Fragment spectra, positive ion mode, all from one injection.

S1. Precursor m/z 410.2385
{"msms": [[203.1277, 1.000, "C10H19O4+"], [185.1171, 0.396, "C10H17O3+"], [167.1068, 0.344, "C10H15O2+"], [410.2382, 0.163, "C18H36NO9+ precursor"], [155.1067, 0.099, "C9H15O2+"], [139.1119, 0.096, "C9H15O+"], [125.0963, 0.079, "C8H13O+"], [107.0858, 0.042, "C8H11+"], [157.1224, 0.031], [121.1010, 0.025], [137.0960, 0.023], [109.1013, 0.020]]}
Annotation?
Best ion formula, uncertain: C18H36NO9+. Confidence 0.58. RT 3.4 min.

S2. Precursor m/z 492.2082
{"msms": [[163.0752, 1.000, "C10H11O2+"], [131.0491, 0.991, "C9H7O+"], [115.0395, 0.297, "C5H7O3+"], [133.0495, 0.235, "C5H9O4+"], [87.0446, 0.158, "C4H7O2+"], [97.0287, 0.101, "C5H5O2+"], [405.1404, 0.096, "C17H25O11+"], [337.8015, 0.093], [464.1902, 0.070], [150.0760, 0.065, "C5H12NO4+"], [85.0290, 0.063, "C4H5O2+"], [337.8363, 0.059], [326.1364, 0.057], [352.8282, 0.055], [63.8968, 0.051], [59.0471, 0.041]]}
What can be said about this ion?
[M+NH4]+ of C21H30O12; a weak lead is COc1cc(C=CCO)ccc1OC1OC(COC2OCC(O)(CO)C2O)C(O)C(O)C1O or something close to it. Confidence 0.52. RT 3.4 min.
Candidates for C21H30O12 [M+NH4]+, with the chance of each: COc1cc(C=CCO)ccc1OC1OC(CO)C(O)C(OC2OCC(O)(CO)C2O)C1O 0.06; COc1cc(C=CCOC2OC(COC3OCC(O)(CO)C3O)C(O)C(O)C2O)ccc1O 0.04; COc1cc(C=CCO)ccc1OC1OC(COC2OCC(O)(CO)C2O)C(O)C(O)C1O 0.04; something else 0.86

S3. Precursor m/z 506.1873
{"msms": [[195.0652, 1.000, "C10H11O4+"], [177.0545, 0.711, "C10H9O3+"], [115.0392, 0.588, "C5H7O3+"], [133.0496, 0.517, "C5H9O4+"], [87.0445, 0.278, "C4H7O2+"], [97.0288, 0.251, "C5H5O2+"], [69.0341, 0.148, "C4H5O+"], [150.0762, 0.118, "C5H12NO4+"], [85.0289, 0.117, "C4H5O2+"], [145.0499, 0.057, "C6H9O4+"], [57.0343, 0.038], [127.0389, 0.035], [145.0287, 0.025]]}
Which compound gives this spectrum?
[M+NH4]+ of C21H28O13; probably COc1cc(C=CC(=O)O)ccc1OC1OC(CO)C(O)C(O)C1OC1OCC(O)(CO)C1O or a near isomer. Confidence 0.89. RT 3.5 min.
Candidates for C21H28O13 [M+NH4]+, with the chance of each: COc1cc(C=CC(=O)O)ccc1OC1OC(CO)C(O)C(O)C1OC1OCC(O)(CO)C1O 0.20; something else 0.80

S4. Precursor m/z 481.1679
{"msms": [[317.1140, 1.000], [319.1156, 0.488, "C15H20NaO6+"], [481.1717, 0.453, "C21H30NaO11+ precursor"], [337.7838, 0.092], [337.8175, 0.088], [441.9361, 0.086], [275.1256, 0.076, "C14H20NaO4+"], [96.0898, 0.073], [177.0550, 0.071, "C10H9O3+"], [82.8904, 0.063], [274.1094, 0.060]]}
What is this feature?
Ion C21H30NaO11+, likely [M+Na]+ of C21H30O11; structure open. A better scan would help confirm this. Confidence 0.93. RT 3.5 min.

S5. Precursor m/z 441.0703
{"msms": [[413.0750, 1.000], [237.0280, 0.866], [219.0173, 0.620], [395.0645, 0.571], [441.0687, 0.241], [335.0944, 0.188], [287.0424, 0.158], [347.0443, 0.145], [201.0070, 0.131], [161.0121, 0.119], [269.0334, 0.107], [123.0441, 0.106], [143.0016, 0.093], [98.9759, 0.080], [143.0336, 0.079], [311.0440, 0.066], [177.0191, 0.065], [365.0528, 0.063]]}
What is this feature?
Reads as metal adduct ion. Confidence 0.77. RT 3.5 min.

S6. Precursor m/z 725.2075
{"msms": [[127.0390, 1.000, "C6H7O3+"], [139.0389, 0.748, "C7H7O3+"], [289.0706, 0.644, "C15H13O6+"], [409.0913, 0.602, "C22H17O8+"], [275.0550, 0.513, "C14H11O6+"], [163.0388, 0.477, "C9H7O3+"], [287.0550, 0.421, "C15H11O6+"], [247.0604, 0.378, "C13H11O5+"], [271.0596, 0.373, "C15H11O5+"], [301.0704, 0.359, "C16H13O6+"], [427.1038, 0.309, "C22H19O9+"], [291.0864, 0.268, "C15H15O6+"], [259.0594, 0.240, "C14H11O5+"], [283.0602, 0.232, "C16H11O5+"], [135.0436, 0.219, "C8H7O2+"], [85.0291, 0.211, "C4H5O2+"], [123.0448, 0.195, "C7H7O2+"], [151.0395, 0.187, "C8H7O3+"]]}
What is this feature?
[M+H]+ of C36H36O16; a weak lead is CC1OC(OC2Cc3c(O)cc(O)c(C4c5c(O)cc(O)cc5OC(c5ccc(O)c(O)c5)C4O)c3OC2c2ccc(O)c(O)c2)C(O)C(O)C1O or something close to it. Confidence 0.50. RT 3.5 min.

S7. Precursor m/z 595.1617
{"msms": [[287.0548, 1.000, "C15H11O6+"], [127.0390, 0.161, "C6H7O3+"], [139.0390, 0.137, "C7H7O3+"], [247.0599, 0.089, "C13H11O5+"], [163.0388, 0.065, "C9H7O3+"], [271.0598, 0.051, "C15H11O5+"], [275.0555, 0.049, "C14H11O6+"], [301.0703, 0.041, "C16H13O6+"], [409.0919, 0.034], [289.0705, 0.033], [595.1652, 0.029, "C25H32NaO15+ precursor"], [283.0596, 0.025], [425.0852, 0.023]]}
Best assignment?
Best ion formula, uncertain: C25H32NaO15+. A better scan would help confirm this. Confidence 0.72. RT 3.5 min.

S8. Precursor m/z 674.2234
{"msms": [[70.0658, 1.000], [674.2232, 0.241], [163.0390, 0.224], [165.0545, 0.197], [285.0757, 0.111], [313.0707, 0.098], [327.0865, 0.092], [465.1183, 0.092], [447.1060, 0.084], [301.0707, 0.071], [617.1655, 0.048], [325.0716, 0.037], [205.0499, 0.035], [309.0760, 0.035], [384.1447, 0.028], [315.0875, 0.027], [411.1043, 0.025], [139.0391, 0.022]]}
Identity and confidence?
Ranked ion formulas (unconfirmed): C36H36NO12+ (score 0.55, explains 97%). Under C36H36NO12+: main product ions: 617.1655 C33H29O12+, 465.1183 C25H21O9+, 447.1060 C25H19O8+, 327.0865 C18H15O6+, 313.0707 C17H13O6+, 301.0707 C16H13O6+, 285.0757 C16H13O5+, 165.0545 C9H9O3+, 163.0390 C9H7O3+, 70.0658 C4H8N+. RT 3.6 min.

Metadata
Sample origin: Camellia japonica
Mass spectrometer: Orbitrap Fusion
Setting: botanical garden, adult live plants
Material: leaf
Dataset: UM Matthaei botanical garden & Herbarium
Keywords: Plant peptides
